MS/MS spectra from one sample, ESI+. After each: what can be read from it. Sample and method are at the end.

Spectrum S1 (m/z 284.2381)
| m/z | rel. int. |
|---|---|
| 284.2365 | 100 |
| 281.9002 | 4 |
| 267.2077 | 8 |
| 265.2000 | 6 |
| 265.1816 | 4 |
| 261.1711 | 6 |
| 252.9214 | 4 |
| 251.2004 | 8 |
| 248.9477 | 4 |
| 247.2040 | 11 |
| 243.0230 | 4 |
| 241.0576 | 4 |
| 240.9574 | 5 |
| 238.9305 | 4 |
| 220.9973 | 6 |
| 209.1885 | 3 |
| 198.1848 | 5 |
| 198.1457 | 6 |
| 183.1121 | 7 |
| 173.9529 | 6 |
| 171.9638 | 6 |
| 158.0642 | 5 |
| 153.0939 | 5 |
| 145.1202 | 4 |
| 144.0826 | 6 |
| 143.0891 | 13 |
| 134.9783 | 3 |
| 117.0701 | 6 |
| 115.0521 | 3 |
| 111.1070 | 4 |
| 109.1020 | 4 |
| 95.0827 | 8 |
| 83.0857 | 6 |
Fragments with one fitting formula: 117.0701 C9H9+, 109.1020 C8H13+, 83.0857 C6H11+. No formula scored well. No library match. RT = 5.5 min

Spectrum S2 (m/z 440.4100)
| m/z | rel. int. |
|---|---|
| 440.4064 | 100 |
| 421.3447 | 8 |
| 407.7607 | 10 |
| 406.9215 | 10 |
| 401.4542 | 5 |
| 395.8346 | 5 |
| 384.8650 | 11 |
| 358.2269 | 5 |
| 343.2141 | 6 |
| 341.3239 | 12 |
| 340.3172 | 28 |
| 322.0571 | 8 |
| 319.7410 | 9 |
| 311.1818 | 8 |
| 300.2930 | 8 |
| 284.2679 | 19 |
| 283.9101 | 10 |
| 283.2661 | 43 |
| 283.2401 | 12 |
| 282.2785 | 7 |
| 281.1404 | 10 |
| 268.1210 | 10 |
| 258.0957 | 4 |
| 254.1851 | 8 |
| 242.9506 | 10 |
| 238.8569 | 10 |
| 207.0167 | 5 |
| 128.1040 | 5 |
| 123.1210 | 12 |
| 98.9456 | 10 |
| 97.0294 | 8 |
Tentative composition C27H54NO3+. This spectrum alone may not be enough to confirm it. RT = 8.7 min

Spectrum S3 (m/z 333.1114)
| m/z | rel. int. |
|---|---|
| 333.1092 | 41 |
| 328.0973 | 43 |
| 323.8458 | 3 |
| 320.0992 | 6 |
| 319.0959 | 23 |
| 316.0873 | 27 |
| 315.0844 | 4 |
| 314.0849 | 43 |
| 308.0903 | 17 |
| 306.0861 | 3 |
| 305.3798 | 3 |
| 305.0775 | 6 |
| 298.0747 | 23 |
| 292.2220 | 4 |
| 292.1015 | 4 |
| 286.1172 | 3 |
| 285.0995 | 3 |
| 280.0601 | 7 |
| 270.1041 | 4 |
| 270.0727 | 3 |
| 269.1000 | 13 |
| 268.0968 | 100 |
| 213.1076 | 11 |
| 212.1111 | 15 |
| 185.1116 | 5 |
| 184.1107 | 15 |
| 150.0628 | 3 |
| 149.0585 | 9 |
Reads as metal adduct ion. Estimated probability 0.62. RT = 5.7 min

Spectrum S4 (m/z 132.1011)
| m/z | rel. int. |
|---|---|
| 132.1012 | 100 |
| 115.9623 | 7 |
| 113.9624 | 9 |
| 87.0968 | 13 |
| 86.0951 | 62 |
Tentatively Leucine, CC(C)CC(N)C(=O)O or a related isomer (C6H13NO2, [M+H]+). Likely class: Carboxylic acids and derivatives. Estimated probability 0.61. RT = 8.5 min.
Possible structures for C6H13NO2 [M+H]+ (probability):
  Leucine, CC(C)CC(N)C(=O)O 0.61
  Isoleucine, CCC(C)C(N)C(=O)O 0.07
  something else 0.32
Annotated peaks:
  m/z 132.1012 precursor
  m/z 86.0951 C5H12N+ (loss of CH2O2)

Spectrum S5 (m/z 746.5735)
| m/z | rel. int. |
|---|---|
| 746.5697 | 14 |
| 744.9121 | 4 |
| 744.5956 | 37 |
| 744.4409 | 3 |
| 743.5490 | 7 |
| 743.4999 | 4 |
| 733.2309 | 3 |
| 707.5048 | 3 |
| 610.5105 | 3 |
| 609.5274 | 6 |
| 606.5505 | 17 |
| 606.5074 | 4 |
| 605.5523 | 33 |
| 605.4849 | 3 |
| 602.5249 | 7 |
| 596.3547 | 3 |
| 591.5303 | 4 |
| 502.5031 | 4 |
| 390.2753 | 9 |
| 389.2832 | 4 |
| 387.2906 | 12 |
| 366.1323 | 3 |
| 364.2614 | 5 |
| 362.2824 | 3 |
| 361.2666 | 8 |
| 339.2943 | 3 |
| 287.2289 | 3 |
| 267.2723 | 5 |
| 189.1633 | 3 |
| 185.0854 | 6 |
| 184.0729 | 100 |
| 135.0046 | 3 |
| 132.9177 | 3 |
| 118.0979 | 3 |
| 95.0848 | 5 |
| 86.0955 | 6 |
Tentative composition C41H81NO8P+. Likely class: Glycerophospholipids. Estimated probability 0.75. RT = 8.8 min.
Annotated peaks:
  m/z 746.5697 precursor
  m/z 605.5523 C39H73O4+
  m/z 602.5249 C35H73NO4P+
  m/z 95.0848 C7H11+
  m/z 86.0955 C5H12N+

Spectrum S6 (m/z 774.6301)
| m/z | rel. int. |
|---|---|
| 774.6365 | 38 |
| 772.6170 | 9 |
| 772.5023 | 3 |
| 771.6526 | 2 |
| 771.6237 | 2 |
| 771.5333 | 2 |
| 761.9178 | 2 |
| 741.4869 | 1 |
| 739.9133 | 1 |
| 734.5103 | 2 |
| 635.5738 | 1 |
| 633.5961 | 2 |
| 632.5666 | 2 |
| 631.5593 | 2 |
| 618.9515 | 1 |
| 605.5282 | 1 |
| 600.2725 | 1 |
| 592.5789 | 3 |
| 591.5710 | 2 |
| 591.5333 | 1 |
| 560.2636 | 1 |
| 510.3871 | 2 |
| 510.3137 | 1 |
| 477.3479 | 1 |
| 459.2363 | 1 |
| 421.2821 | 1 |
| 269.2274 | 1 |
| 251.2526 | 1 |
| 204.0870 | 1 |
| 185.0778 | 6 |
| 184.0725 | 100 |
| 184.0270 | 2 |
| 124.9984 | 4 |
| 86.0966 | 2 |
Likely formula C44H88NO7P ([M+H]+, ion C44H89NO7P+). Likely class: Glycerophospholipids. This scan alone may not settle the call. Estimated probability 0.91. RT = 9.4 min

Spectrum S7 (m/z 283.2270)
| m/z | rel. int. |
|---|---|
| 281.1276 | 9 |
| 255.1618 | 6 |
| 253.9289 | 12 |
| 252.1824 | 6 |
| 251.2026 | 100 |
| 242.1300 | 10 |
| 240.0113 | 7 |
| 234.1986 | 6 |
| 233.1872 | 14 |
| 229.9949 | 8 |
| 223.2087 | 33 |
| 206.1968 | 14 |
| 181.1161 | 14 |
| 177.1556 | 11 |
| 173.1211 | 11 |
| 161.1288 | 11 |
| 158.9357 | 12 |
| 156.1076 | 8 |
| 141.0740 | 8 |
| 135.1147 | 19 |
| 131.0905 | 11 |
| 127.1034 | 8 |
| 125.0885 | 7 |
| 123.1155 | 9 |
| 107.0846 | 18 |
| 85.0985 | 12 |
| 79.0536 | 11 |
Tentative composition C17H31O3+. RT = 8.4 min

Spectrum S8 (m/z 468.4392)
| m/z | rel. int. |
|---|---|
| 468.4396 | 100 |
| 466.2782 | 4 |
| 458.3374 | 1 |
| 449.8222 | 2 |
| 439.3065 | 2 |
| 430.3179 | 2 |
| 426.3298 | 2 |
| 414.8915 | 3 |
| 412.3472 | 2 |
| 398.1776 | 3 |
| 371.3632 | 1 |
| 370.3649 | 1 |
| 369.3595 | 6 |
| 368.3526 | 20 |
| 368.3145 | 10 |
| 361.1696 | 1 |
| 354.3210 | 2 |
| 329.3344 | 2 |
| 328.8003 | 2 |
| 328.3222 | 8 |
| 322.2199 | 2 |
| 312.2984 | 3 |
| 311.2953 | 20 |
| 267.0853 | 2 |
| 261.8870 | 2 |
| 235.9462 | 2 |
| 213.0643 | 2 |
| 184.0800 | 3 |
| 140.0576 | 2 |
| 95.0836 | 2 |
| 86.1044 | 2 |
Tentative composition C29H58NO3+. Estimated probability 0.82. RT = 9.8 min.
Possible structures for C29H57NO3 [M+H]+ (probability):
  CCCCCCCCCCCCCCCCCC(=O)OCCN1C(C)(C)CC(O)CC1(C)C 0.14
  something else 0.86
Annotated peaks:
  m/z 468.4396 precursor
  m/z 368.3526 C23H46NO2+
  m/z 368.3145 C22H42NO3+
  m/z 328.3222 C20H42NO2+
  m/z 311.2953 C20H39O2+

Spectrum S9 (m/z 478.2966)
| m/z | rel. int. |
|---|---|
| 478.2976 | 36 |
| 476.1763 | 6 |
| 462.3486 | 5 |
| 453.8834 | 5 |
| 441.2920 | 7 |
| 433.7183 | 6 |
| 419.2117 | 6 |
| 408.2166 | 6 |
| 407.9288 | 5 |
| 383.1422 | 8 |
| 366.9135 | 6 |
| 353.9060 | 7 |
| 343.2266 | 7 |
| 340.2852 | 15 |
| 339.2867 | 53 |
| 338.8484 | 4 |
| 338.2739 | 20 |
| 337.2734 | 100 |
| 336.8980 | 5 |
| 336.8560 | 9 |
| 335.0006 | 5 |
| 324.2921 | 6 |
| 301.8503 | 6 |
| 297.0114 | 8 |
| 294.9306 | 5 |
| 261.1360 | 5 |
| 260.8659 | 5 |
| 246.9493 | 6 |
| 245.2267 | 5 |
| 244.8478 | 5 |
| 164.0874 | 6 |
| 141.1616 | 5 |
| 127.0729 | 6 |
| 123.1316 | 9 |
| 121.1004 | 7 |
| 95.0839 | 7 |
Likely the lipid LPE 18:2 (C23H44NO7P, [M+H]+). This scan alone may not settle the call. Estimated probability 0.70. RT = 6.3 min.
Annotated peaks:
  m/z 408.2166 C18H35NO7P+ (loss of C5H10)
  m/z 340.2852 C20H38NO3+
  m/z 339.2867 C21H39O3+
  m/z 337.2734 C21H37O3+
  m/z 245.2267 C18H29+
  m/z 121.1004 C9H13+
  m/z 95.0839 C7H11+

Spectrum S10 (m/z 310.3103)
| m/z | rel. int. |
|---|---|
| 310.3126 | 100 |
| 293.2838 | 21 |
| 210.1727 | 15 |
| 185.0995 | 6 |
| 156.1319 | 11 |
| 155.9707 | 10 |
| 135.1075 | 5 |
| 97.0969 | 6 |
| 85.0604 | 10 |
Tentative composition C20H40NO+. RT = 10.4 min

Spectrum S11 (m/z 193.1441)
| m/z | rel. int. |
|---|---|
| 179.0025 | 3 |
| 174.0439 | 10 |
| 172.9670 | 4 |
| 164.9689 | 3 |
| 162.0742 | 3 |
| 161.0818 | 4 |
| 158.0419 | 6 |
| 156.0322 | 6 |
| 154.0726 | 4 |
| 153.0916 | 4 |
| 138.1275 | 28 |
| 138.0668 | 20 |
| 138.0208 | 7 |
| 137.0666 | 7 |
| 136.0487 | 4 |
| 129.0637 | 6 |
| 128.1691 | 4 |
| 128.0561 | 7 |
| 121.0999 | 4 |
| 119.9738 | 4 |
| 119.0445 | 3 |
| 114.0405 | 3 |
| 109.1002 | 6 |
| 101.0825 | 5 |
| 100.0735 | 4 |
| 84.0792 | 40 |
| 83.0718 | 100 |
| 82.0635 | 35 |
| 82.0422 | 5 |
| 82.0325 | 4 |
Candidate ion formulas, none certain: C10H17N4+ (51% of fragment height). If C10H17N4+: main product ions: 138.1275 C9H16N+, 109.1002 C8H13+, 84.0792 C5H10N+, 82.0635 C5H8N+. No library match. RT = 5.1 min

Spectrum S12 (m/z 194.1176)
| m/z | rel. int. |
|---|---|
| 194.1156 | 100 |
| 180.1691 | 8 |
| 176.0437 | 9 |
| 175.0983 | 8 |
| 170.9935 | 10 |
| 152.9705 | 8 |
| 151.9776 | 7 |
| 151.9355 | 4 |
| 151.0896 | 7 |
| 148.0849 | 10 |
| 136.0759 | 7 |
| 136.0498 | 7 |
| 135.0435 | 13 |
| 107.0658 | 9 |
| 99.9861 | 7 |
Likely formula C11H15NO2 ([M+H]+, ion C11H16NO2+). RT = 8.3 min

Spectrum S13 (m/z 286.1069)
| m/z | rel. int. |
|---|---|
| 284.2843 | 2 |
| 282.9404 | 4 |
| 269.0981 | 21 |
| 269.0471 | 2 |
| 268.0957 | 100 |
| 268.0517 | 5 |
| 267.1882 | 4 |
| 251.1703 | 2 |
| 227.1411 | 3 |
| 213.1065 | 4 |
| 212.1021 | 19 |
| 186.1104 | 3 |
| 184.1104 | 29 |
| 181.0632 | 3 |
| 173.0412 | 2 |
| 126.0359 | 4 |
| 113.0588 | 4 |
Likely Coumarin 343, O=C(O)c1cc2cc3c4c(c2oc1=O)CCCN4CCC3 (C16H15NO4, [M+H]+). Estimated probability 0.81. RT = 5.7 min.
Possible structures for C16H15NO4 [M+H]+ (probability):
  Coumarin 343, O=C(O)c1cc2cc3c4c(c2oc1=O)CCCN4CCC3 0.81
  something else 0.19
Annotated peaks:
  m/z 268.0957 C16H14NO3+ (loss of H2O)
  m/z 184.1104 C13H14N+

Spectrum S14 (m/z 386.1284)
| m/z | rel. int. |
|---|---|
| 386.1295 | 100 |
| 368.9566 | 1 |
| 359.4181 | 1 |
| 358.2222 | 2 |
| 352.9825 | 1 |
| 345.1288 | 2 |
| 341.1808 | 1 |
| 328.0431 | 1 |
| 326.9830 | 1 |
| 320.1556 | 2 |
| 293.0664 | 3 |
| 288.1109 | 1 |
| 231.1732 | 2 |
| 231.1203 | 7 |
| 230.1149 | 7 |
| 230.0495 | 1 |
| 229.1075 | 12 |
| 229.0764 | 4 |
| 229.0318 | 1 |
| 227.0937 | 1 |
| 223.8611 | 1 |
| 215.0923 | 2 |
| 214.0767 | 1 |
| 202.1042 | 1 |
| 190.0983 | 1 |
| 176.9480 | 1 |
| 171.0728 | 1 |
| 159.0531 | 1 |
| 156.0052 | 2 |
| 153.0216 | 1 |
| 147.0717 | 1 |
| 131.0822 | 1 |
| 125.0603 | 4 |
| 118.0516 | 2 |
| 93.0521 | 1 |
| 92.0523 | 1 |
Fragments with one fitting formula: 125.0603 C7H9O2+. Candidate ion formulas, none certain: C16H25N3O4PS+ (83% of fragment height). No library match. RT = 5.4 min

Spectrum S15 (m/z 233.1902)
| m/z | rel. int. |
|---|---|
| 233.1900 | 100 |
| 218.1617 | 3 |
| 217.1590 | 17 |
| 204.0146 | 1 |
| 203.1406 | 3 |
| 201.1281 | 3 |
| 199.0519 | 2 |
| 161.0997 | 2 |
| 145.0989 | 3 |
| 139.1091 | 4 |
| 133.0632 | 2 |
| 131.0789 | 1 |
Tentative composition C16H25O+. This spectrum alone may not be enough to confirm it. RT = 8.1 min

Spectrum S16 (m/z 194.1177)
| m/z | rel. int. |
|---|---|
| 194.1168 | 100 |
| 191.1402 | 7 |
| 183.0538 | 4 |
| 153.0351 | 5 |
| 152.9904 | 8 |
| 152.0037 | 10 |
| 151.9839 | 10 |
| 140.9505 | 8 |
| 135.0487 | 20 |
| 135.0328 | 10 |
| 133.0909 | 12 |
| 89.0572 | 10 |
Tentative composition C11H16NO2+. This spectrum alone may not be enough to confirm it. RT = 6.0 min

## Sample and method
Organism or sample type: Homo sapiens
Acquired on: maXis
Preparation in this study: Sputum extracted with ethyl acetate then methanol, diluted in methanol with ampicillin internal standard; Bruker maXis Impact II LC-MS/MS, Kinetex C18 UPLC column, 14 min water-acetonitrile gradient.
Extract: ethyl acetate and methanol
Material: sputum
Method: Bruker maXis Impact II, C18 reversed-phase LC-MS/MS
Clinical group: cystic fibrosis
Dataset: Longitudinal CF Sputum Samples
